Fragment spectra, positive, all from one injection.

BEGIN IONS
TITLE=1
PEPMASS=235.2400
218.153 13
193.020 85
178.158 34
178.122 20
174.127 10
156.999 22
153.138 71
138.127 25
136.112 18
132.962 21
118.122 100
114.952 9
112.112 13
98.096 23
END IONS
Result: Possibly a dimer of the ion at 118.122. Retention 89.5 min.

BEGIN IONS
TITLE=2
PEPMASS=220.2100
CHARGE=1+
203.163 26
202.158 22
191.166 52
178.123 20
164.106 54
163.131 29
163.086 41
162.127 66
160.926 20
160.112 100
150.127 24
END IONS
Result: Unknown. Retention 88.9 min.

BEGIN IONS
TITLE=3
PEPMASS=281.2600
281.258 100 precursor
264.231 5 C17H30NO+ (NH3 lost)
263.249 2 C17H31N2+ (H2O lost)
238.216 4 C15H28NO+ (C2H5N lost)
224.200 12 C14H26NO+ (C3H7N lost)
182.173 3
182.153 8 C11H20NO+ (C6H13N lost)
181.168 1
164.143 2 C11H18N+ (C6H15NO lost)
141.146 3
140.143 5 C9H18N+ (C8H15NO lost)
139.111 2 C9H15O+ (C8H18N2 lost)
126.127 4 C8H16N+ (C9H17NO lost)
100.112 3 C6H14N+ (C11H19NO lost)
END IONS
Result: Likely formula C17H32N2O ([M+H]+, ion C17H33N2O+). (p = 0.73). Retention 89.4 min.

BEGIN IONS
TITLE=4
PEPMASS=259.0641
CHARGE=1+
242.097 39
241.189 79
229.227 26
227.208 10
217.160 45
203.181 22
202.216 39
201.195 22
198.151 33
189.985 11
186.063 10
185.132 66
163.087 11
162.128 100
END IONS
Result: No annotation. Retention 89.6 min.

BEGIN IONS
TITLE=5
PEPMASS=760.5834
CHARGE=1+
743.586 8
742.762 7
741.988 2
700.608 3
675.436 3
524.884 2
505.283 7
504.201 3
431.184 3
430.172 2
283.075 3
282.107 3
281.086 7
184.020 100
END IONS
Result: Tentative composition C42H83NO8P+. This scan alone may not settle the call. Retention 89.3 min.

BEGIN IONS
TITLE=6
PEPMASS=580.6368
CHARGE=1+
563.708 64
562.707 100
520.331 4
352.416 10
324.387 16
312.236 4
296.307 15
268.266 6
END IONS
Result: Reads as inorganic or metal-containing ion. (p = 0.80). Retention 87.5 min.

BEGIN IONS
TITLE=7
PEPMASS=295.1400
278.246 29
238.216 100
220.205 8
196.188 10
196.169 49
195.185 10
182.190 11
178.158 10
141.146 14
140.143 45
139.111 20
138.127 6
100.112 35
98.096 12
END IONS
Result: Low-mass fragments fit 140.143 C9H18N+, 138.127 C9H16N+, 100.112 C6H14N+, 98.096 C6H12N+. Retention 87.9 min.

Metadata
Sample origin: Homo sapiens
Mass spectrometer: LTQ Orbitrap Velos
Preparation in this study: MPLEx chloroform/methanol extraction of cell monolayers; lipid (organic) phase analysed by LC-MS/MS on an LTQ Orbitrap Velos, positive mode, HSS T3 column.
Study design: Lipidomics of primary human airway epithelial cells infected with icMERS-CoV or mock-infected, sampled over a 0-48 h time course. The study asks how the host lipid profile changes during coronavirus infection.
Material: primary human airway epithelial cells
Treatment: mock infection
Time: 36 h
Method: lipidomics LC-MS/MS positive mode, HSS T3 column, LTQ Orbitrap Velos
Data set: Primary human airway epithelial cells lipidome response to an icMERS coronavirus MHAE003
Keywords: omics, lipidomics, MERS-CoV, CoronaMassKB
